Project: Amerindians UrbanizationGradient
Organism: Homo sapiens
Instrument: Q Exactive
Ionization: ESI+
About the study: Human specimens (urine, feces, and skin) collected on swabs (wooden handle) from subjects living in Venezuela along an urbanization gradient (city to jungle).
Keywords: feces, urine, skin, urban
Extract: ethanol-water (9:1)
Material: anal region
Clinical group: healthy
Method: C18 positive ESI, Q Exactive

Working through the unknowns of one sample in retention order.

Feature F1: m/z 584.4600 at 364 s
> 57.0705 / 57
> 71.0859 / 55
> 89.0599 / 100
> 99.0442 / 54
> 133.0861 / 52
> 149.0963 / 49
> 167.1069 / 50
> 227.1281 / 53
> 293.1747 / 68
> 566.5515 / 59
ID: By mass alone: 149.0963 C10H13O+, 99.0442 C5H7O2+, 89.0599 C4H9O2+, 71.0859 C5H11+, 57.0705 C4H9+. Often a marker: 89.0599 (polyethylene glycol unit); isomers are possible. Formula: undetermined. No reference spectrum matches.

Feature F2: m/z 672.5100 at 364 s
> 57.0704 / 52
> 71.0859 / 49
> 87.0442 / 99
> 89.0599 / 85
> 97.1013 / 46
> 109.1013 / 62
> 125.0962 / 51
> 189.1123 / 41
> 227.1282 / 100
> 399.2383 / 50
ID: By mass alone: 109.1013 C8H13+, 97.1013 C7H13+, 89.0599 C4H9O2+, 87.0442 C4H7O2+, 71.0859 C5H11+, 57.0704 C4H9+. Often a marker: 89.0599 (polyethylene glycol unit); isomers are possible. Formula: undetermined. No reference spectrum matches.

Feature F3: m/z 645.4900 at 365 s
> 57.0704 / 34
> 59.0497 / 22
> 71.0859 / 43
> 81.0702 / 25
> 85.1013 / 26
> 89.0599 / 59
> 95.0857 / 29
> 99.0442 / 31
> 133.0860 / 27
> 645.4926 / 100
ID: C34H70NaO9+; most likely C34H70O9 as [M+Na]+. No structure assigned. This ion alone may not settle the call. (p = 0.78)

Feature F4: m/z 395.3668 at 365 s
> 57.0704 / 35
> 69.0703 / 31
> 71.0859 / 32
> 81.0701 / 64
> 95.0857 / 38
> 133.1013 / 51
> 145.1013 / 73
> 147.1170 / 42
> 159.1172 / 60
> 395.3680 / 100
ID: C29H47+; most likely C29H50O2 as [M+H-2H2O]+. No structure assigned. Class: Steroids and steroid derivatives. (p = 0.86)

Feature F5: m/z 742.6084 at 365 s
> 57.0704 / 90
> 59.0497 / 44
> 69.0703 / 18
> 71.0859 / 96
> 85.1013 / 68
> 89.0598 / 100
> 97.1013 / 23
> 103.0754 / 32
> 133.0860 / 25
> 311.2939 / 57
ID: Tentatively CCCCCCCCCCCCCOCC(C)OCC(C)OCC(C)OCC(C)OCC(C)OCC(C)OCCOCCOCCOCCO or a related isomer (C39H80O11, [M+NH4]+). Class: Organooxygen compounds. (p = 0.50).
Candidates for C39H80O11 [M+NH4]+, with the chance of each: CCCCCCCCCCCCCOCC(C)OCC(C)OCC(C)OCC(C)OCC(C)OCC(C)OCCOCCOCCOCCO, p=23%; CCCCCCCCCCCCCCCOCC(C)OCC(C)OCC(C)OCC(C)OCCOCCOCCOCCOCCOCCO, p=7%; CCCCCCCCCCCCCCOCC(C)OCC(C)OCC(C)OCC(C)OCC(C)OCCOCCOCCOCCOCCO, p=4%; not listed, p=66%

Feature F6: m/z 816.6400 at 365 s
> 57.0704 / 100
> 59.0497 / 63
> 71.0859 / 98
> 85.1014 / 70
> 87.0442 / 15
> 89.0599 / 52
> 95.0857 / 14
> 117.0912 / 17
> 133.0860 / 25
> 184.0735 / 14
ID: C42H90NO13+; most likely C42H86O13 as [M+NH4]+. No structure assigned. Class: Organooxygen compounds. (p = 0.95).
Candidates for C42H86O13 [M+NH4]+, with the chance of each: CCCCCCCCCCCCOCC(C)OCC(C)OCC(C)OCC(C)OCC(C)OCC(C)OCCOCCOCCOCCOCCOCCO, p=16%; CCCCCCCCCCCCCOCC(C)OCC(C)OCC(C)OCC(C)OCC(C)OCCOCCOCCOCCOCCOCCOCCO (in silico), p=6%; not listed, p=78%

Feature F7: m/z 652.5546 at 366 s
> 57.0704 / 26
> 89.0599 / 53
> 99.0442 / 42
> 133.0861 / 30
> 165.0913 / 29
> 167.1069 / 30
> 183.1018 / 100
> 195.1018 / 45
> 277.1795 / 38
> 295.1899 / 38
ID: Best ion formula, uncertain: C39H74NO6+. (p = 0.56)

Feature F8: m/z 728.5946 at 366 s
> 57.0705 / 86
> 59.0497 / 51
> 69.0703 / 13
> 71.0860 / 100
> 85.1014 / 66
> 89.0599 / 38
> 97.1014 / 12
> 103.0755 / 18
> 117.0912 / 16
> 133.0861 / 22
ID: By mass alone: 117.0912 C6H13O2+, 103.0755 C5H11O2+, 89.0599 C4H9O2+, 85.1014 C6H13+, 71.0860 C5H11+, 69.0703 C5H9+, 59.0497 C3H7O+, 57.0705 C4H9+. Often a marker: 89.0599 (polyethylene glycol unit); isomers are possible. Formula: undetermined. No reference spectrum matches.
